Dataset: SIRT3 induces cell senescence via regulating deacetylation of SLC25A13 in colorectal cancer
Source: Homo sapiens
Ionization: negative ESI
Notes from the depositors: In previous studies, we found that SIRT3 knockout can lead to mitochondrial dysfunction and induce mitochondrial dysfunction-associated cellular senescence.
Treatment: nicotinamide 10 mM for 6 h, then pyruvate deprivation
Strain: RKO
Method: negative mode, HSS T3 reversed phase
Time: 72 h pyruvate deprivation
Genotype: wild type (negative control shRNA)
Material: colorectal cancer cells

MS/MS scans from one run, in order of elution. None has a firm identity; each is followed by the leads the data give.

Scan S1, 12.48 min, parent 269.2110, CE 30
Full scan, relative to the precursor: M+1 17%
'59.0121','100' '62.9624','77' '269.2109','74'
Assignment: Tentative composition C16H29O3-. Some main peaks are unassigned, so the spectrum may be mixed.

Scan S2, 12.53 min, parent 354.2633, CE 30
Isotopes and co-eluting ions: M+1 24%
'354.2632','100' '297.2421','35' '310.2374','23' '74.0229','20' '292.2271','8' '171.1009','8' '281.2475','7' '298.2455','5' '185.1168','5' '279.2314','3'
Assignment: Tentative composition C20H36NO4-. (p = 0.54).
Assigned peaks: m/z 354.2632 C20H36NO4- precursor; m/z 310.2374 C18H32NO3- loss of C2H4O; m/z 297.2421 C18H33O3- loss of C2H3NO; m/z 279.2314 C18H31O2- loss of C2H5NO2; m/z 185.1168 C10H17O3-; m/z 171.1009 C9H15O3-

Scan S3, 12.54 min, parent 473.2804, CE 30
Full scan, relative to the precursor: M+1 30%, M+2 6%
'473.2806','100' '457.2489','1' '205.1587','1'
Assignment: Likely formula C28H43O4P ([M-H]-, ion C28H42O4P-). A better scan would help confirm this. (p = 0.91).
Chance of each structure for C28H43O4P [M-H]-: bis(3,5-ditert-butyl-4-hydroxyphenyl)phosphinic acid, CC(C)(C)c1cc(P(=O)(O)c2cc(C(C)(C)C)c(O)c(C(C)(C)C)c2)cc(C(C)(C)C)c1O 0.15; bis(2,4-ditert-butylphenyl) hydrogen phosphate, CC(C)(C)c1ccc(OP(=O)(O)Oc2ccc(C(C)(C)C)cc2C(C)(C)C)c(C(C)(C)C)c1 0.14; CC(C)(C)CC(C)(C)c1ccc(OP(=O)(O)Oc2ccc(C(C)(C)CC(C)(C)C)cc2)cc1 0.05; bis(4-octylphenyl) hydrogen phosphate, CCCCCCCCc1ccc(OP(=O)(O)Oc2ccc(CCCCCCCC)cc2)cc1 0.04; not listed 0.62
Assigned peaks: m/z 473.2806 C28H42O4P- precursor; m/z 457.2489 C27H38O4P- loss of CH4; m/z 205.1587 C14H21O-

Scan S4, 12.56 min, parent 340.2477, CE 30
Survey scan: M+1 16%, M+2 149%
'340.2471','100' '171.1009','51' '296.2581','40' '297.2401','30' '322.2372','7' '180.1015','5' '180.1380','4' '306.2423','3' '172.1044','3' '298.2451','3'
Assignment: Likely formula C19H35NO4 ([M-H]-, ion C19H34NO4-). (p = 0.71).
Assigned peaks: m/z 340.2471 C19H34NO4- precursor; m/z 322.2372 C19H32NO3- loss of H2O; m/z 296.2581 C18H34NO2- loss of CO2; m/z 180.1380 C11H18NO-; m/z 180.1015 C10H14NO2-; m/z 171.1009 C9H15O3-

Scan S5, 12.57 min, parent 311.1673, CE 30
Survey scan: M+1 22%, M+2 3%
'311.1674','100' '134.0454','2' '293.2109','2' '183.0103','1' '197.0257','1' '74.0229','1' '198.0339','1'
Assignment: Likely formula C17H28O3S ([M-H]-, ion C17H27O3S-).

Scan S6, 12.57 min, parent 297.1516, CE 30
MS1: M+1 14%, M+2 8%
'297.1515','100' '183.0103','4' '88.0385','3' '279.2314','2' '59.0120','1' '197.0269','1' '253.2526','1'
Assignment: Tentative composition C16H25O3S-. A better scan would help confirm this.

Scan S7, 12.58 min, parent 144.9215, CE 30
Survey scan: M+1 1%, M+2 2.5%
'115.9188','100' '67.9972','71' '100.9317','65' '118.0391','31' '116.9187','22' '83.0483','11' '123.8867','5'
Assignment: Reads as inorganic or metal-containing ion. A better scan would help confirm this. (p = 0.78)

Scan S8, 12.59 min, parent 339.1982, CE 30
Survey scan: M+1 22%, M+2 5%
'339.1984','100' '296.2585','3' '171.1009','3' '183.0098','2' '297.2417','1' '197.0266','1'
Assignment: Tentative composition C19H31O3S-. (p = 0.73).
Chance of each structure for C19H32O3S [M-H]-: 4-tridecylbenzenesulfonic acid, CCCCCCCCCCCCCc1ccc(S(=O)(=O)O)cc1 0.07; 4-tridecan-3-ylbenzenesulfonic acid, CCCCCCCCCCC(CC)c1ccc(S(=O)(=O)O)cc1 0.05; not listed 0.88
Assigned peaks: m/z 339.1984 C19H31O3S- precursor; m/z 197.0266 C9H9O3S-; m/z 183.0098 C8H7O3S-; m/z 171.1009 C9H15O3-

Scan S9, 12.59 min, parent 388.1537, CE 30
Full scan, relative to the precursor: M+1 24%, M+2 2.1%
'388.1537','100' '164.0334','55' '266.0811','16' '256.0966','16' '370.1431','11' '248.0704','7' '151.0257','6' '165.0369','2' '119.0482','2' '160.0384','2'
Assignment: Likely formula C24H23NO4 ([M-H]-, ion C24H22NO4-). (p = 0.82).
Assigned peaks: m/z 388.1537 C24H22NO4- precursor; m/z 370.1431 C24H20NO3- loss of H2O; m/z 266.0811 C16H12NO3-; m/z 256.0966 C15H14NO3-; m/z 248.0704 C16H10NO2-; m/z 164.0334 C8H6NO3-; m/z 151.0257 C7H5NO3-•

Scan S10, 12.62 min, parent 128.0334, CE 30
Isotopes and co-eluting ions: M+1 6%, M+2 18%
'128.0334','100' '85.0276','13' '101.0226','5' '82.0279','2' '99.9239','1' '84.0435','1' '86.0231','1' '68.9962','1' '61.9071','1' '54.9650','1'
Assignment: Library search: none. No formula scored well. Losses from the precursor: HCN to 101.0226, HNCO to 85.0276, CH2O2 to 82.0279.

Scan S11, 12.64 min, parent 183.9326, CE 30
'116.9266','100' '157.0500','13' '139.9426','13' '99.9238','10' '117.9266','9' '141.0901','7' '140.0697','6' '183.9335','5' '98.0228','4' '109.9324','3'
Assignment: Reads as inorganic or metal-containing ion. (p = 0.80)

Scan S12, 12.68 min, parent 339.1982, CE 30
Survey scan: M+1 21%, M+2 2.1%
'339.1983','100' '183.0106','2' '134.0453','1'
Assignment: Likely formula C19H32O3S ([M-H]-, ion C19H31O3S-). A better scan would help confirm this. (p = 0.73).
Chance of each structure for C19H32O3S [M-H]-: 4-tridecan-3-ylbenzenesulfonic acid, CCCCCCCCCCC(CC)c1ccc(S(=O)(=O)O)cc1 0.10; 4-tridecylbenzenesulfonic acid, CCCCCCCCCCCCCc1ccc(S(=O)(=O)O)cc1 0.06; 4-(6-methyldodecan-3-yl)benzenesulfonic acid, CCCCCCC(C)CCC(CC)c1ccc(S(=O)(=O)O)cc1 0.03; not listed 0.81
Assigned peaks: m/z 339.1983 C19H31O3S- precursor; m/z 183.0106 C8H7O3S-

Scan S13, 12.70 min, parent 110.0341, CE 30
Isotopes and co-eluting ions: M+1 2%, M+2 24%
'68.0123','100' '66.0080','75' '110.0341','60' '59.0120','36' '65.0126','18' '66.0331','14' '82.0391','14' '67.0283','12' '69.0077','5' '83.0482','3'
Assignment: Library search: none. No formula scored well. Losses from the precursor: CO to 82.0391, HNCO to 67.0283, CH3NO to 65.0126.

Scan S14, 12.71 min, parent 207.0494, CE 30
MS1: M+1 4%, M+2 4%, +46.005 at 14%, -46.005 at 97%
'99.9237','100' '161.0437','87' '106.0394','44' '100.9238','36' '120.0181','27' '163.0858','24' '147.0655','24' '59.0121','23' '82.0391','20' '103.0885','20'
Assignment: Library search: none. No formula scored well. Losses from the precursor: CH2O2 to 161.0437.

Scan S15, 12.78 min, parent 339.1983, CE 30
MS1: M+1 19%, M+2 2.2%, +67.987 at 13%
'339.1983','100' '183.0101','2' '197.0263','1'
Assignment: Likely formula C19H32O3S ([M-H]-, ion C19H31O3S-). Likely class: Benzene and substituted derivatives. (p = 0.95).
Assigned peaks: m/z 339.1983 C19H31O3S- precursor; m/z 197.0263 C9H9O3S-; m/z 183.0101 C8H7O3S-

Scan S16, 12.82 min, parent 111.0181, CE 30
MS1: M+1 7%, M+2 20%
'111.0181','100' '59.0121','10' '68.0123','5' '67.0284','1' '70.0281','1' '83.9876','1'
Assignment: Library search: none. No formula scored well. Losses from the precursor: HNCO to 68.0123, CO2 to 67.0284.

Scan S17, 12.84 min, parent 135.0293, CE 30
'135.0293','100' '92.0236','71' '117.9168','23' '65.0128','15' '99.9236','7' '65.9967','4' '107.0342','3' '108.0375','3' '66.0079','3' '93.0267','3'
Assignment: Tentative composition C4H7O5-. The call may need more than this one scan. The spectrum may be mixed.

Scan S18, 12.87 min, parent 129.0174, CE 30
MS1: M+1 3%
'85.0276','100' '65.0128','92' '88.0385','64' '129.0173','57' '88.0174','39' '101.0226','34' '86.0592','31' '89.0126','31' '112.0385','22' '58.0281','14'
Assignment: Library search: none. No formula scored well. Losses from the precursor: CO to 101.0226, CO2 to 85.0276.

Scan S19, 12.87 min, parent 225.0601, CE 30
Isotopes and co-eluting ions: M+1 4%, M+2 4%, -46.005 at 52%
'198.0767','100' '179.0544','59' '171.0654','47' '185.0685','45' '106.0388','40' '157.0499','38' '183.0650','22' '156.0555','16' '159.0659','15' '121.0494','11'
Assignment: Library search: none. No formula scored well. Losses from the precursor: CH2O2 to 179.0544.

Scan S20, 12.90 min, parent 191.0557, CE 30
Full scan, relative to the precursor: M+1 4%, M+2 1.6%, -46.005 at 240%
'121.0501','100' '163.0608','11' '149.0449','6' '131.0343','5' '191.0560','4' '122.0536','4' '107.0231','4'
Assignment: Tentative composition C7H11O6-. Another ion of the same compound would help confirm this. (p = 0.89).
Assigned peaks: m/z 191.0560 C7H11O6- precursor; m/z 163.0608 C6H11O5- loss of CO; m/z 149.0449 C5H9O5- loss of C2H2O; m/z 131.0343 C5H7O4- loss of C2H4O2; m/z 121.0501 C4H9O4- loss of C3H2O2

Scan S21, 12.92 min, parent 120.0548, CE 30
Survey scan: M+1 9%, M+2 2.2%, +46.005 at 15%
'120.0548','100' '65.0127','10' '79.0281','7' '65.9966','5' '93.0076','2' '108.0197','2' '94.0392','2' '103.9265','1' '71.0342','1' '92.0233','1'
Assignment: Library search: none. No formula scored well. Losses from the precursor: C2H4 to 92.0233.

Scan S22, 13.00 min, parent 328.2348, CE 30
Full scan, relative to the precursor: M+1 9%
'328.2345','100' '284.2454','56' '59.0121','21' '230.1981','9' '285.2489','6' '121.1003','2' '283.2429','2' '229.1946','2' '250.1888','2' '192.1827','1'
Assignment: Composition C22H31O2-; not identified further. The selected precursor is its M+1 isotope peak.

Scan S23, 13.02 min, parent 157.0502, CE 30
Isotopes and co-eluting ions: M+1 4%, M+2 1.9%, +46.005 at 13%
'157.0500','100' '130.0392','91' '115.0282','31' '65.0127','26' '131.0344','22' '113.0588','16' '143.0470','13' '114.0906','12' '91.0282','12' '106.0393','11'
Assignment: Tentative composition C7H9O4-. The call may need more than this one scan. Some main peaks are unassigned, so the spectrum may be mixed.

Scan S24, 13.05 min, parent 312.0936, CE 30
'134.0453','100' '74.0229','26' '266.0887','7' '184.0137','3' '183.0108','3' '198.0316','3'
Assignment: Tentative composition C11H14N5O6-. (p = 0.86) The spectrum may be mixed.

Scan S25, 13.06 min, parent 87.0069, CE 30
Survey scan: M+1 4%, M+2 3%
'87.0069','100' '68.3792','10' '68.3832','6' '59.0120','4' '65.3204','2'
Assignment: Reads as inorganic or metal-containing ion. A better scan would help confirm this. (p = 0.78)

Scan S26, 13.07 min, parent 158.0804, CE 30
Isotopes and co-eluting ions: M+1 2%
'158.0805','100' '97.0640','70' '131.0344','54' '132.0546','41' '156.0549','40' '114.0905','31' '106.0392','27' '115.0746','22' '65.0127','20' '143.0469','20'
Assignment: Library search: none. No formula scored well. Losses from the precursor: HNCO to 115.0746, CO2 to 114.0905.

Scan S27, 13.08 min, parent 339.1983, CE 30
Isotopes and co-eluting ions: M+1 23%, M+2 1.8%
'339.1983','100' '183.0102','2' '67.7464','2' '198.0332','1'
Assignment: Tentative composition C19H31O3S-. (p = 0.54).
Chance of each structure for C19H32O3S [M-H]-: 4-tridecan-3-ylbenzenesulfonic acid, CCCCCCCCCCC(CC)c1ccc(S(=O)(=O)O)cc1 0.08; 4-(6-methyldodecan-3-yl)benzenesulfonic acid, CCCCCCC(C)CCC(CC)c1ccc(S(=O)(=O)O)cc1 0.05; not listed 0.87
Assigned peaks: m/z 339.1983 C19H31O3S- precursor; m/z 198.0332 C9H10O3S-•; m/z 183.0102 C8H7O3S-

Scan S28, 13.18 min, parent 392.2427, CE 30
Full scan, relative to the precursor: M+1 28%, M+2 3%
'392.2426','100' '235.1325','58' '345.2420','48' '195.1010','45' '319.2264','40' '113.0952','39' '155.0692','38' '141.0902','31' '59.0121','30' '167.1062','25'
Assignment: Tentative composition C22H34NO5-. (p = 0.69).
Assigned peaks: m/z 392.2426 C22H34NO5- precursor; m/z 319.2264 C20H31O3- loss of C2H3NO2; m/z 235.1325 C14H19O3-; m/z 195.1010 C11H15O3-; m/z 167.1062 C10H15O2-; m/z 155.0692 C8H11O3-; m/z 141.0902 C8H13O2-

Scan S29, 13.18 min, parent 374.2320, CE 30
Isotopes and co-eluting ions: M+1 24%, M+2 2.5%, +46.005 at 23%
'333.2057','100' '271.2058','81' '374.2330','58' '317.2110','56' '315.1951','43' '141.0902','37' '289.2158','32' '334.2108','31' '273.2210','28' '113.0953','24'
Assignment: Likely formula C22H33NO4 ([M-H]-, ion C22H32NO4-). (p = 0.77).
Assigned peaks: m/z 374.2330 C22H32NO4- precursor; m/z 333.2057 C20H29O4- loss of C2H3N; m/z 315.1951 C20H27O3- loss of C2H5NO; m/z 289.2158 C19H29O2- loss of C3H3NO2; m/z 273.2210 C19H29O-; m/z 141.0902 C8H13O2-

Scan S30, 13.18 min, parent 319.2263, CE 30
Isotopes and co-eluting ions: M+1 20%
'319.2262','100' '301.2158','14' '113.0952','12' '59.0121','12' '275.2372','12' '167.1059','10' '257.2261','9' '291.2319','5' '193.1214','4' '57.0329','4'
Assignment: Composition C20H31O3-; not identified further.
